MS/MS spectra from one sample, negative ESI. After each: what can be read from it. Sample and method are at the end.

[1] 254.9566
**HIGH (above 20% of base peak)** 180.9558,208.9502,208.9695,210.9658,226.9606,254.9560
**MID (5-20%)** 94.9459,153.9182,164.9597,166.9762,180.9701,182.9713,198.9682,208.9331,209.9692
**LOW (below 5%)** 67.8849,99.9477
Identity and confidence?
Likely inorganic or metal-containing ion. RT 7.2 min. Energy setting: 30.

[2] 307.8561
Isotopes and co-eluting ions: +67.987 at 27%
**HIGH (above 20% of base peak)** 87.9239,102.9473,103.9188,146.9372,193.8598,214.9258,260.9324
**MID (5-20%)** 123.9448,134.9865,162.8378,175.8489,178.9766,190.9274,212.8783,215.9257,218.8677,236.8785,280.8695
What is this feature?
Likely inorganic or metal-containing ion. RT 7.1 min. Energy setting: 30.

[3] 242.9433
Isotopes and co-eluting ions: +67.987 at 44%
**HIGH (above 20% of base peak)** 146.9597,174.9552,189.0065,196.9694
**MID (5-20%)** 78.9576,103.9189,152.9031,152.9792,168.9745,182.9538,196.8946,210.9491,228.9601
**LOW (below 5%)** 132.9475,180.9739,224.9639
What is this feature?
Likely inorganic or metal-containing ion. RT 7.4 min. Energy setting: 30.

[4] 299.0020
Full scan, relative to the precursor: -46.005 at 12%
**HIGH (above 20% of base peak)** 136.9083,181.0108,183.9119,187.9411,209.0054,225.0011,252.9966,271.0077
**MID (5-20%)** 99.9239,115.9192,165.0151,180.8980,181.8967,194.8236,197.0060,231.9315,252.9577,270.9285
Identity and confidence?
Mass differences fit CO to 271.0077, CH2O2 to 252.9966, C2H2O3 to 225.0011. RT 7.5 min. Energy setting: 30.

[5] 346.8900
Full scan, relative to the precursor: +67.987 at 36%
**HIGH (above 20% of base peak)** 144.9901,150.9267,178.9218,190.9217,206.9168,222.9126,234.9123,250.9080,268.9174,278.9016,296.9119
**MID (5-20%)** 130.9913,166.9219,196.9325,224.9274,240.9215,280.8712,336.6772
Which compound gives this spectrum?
Likely inorganic or metal-containing ion. RT 7.1 min. Energy setting: 30.

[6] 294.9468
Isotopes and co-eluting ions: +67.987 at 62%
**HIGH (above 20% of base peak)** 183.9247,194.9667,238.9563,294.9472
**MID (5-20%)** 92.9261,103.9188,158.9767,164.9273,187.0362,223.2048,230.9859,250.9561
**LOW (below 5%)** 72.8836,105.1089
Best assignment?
Likely inorganic or metal-containing ion. RT 7.3 min. Energy setting: 30.

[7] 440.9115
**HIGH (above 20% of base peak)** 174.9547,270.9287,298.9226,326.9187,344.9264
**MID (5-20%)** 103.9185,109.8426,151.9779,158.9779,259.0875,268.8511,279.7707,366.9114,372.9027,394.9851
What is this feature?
Likely inorganic or metal-containing ion. RT 7.4 min. Energy setting: 30.

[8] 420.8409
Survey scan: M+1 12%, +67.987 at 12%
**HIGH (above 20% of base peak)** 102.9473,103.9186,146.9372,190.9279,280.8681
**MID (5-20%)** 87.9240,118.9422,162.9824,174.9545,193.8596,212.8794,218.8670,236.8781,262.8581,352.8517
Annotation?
Likely inorganic or metal-containing ion. RT 7.9 min. Energy setting: 30.

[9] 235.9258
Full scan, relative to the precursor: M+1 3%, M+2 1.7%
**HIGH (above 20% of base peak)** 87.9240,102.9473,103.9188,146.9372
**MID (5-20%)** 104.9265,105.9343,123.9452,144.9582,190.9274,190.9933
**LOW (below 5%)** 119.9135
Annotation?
Likely inorganic or metal-containing ion. RT 7.3 min. Energy setting: 30.

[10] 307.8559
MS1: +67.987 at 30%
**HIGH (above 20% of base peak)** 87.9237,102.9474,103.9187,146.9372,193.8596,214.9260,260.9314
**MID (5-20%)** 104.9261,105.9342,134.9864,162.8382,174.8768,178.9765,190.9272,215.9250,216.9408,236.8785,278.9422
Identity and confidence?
Likely inorganic or metal-containing ion. RT 8.0 min. Energy setting: 30.

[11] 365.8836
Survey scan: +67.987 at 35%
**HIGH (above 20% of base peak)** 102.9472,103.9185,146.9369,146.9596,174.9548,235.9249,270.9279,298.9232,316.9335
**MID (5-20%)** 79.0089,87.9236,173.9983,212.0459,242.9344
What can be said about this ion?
Likely inorganic or metal-containing ion. RT 7.7 min. Energy setting: 30.

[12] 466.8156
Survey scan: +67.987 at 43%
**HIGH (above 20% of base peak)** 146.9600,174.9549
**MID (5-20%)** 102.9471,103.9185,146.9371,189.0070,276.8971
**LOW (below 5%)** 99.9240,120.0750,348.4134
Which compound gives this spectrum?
Likely inorganic or metal-containing ion. RT 7.5 min. Energy setting: 30.

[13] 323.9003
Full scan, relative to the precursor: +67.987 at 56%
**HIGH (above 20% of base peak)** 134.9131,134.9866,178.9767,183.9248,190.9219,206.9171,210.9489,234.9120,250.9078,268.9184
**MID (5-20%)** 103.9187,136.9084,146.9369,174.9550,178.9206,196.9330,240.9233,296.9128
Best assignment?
Likely inorganic or metal-containing ion. RT 7.5 min. Energy setting: 30.

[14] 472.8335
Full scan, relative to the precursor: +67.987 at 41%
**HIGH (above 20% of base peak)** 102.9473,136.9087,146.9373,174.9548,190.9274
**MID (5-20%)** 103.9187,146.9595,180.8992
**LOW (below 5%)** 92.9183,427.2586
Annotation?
Likely inorganic or metal-containing ion. RT 7.5 min. Energy setting: 30.

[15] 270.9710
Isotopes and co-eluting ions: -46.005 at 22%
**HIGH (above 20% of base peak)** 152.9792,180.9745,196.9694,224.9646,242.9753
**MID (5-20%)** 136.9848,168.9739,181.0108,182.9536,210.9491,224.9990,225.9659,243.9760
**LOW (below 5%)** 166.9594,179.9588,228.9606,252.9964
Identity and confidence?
Likely inorganic or metal-containing ion. RT 7.3 min. Energy setting: 30.

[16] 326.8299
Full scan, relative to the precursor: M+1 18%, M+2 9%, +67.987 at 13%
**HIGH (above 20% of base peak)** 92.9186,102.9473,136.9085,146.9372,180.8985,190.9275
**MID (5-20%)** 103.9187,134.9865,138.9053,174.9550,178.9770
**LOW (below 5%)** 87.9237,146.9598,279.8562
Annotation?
Likely inorganic or metal-containing ion. RT 7.2 min. Energy setting: 30.

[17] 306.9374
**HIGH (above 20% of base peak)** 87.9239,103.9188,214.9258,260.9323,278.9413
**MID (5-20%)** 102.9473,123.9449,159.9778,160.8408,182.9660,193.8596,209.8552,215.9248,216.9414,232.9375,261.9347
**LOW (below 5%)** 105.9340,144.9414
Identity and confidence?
Likely inorganic or metal-containing ion. RT 7.7 min. Energy setting: 30.

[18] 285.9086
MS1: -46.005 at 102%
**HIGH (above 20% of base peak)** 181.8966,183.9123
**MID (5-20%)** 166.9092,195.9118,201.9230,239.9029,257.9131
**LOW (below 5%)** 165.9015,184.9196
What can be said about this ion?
Likely inorganic or metal-containing ion. RT 7.9 min. Energy setting: 30.

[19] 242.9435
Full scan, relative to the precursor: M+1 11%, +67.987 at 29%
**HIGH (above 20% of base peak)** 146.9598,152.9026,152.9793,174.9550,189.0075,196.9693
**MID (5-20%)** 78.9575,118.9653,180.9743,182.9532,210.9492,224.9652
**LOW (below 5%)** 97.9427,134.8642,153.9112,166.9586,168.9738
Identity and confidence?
Likely inorganic or metal-containing ion. RT 7.8 min. Energy setting: 30.

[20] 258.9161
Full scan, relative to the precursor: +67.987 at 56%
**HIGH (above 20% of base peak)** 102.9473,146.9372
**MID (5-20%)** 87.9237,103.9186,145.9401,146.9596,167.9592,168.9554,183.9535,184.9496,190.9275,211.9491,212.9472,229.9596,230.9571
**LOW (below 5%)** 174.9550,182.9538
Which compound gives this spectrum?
Likely inorganic or metal-containing ion. RT 7.6 min. Energy setting: 30.

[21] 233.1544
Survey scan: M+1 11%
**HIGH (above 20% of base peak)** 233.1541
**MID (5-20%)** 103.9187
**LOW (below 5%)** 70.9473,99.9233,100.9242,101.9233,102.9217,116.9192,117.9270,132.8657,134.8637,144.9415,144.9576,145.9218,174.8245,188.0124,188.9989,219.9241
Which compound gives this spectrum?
Likely inorganic or metal-containing ion. This scan alone may not settle the call. RT 7.6 min. Energy setting: 30.

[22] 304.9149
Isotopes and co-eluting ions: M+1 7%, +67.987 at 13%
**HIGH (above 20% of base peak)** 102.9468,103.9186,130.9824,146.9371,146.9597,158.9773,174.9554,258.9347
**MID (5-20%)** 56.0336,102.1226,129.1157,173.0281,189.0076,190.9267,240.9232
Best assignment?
Likely inorganic or metal-containing ion. RT 7.3 min. Energy setting: 30.

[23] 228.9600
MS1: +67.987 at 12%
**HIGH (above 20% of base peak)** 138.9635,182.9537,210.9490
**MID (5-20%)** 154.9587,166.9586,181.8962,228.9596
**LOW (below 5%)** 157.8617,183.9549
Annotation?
Likely inorganic or metal-containing ion. RT 7.2 min. Energy setting: 30.

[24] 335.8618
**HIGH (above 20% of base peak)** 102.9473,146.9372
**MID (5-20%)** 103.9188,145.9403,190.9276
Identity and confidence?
Likely inorganic or metal-containing ion. RT 7.7 min. Energy setting: 30.

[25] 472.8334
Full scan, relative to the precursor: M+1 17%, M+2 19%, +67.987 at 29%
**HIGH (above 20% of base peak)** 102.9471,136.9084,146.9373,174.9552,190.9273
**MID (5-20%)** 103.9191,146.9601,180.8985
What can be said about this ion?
Likely inorganic or metal-containing ion. RT 7.9 min. Energy setting: 30.

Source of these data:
Species named by the depositors: Reticulitermes speratus
Mass spectrometer: Q Exactive
Run details: tissue: Primary king midgut content; organism: Reticulitermes speratus; sex: male
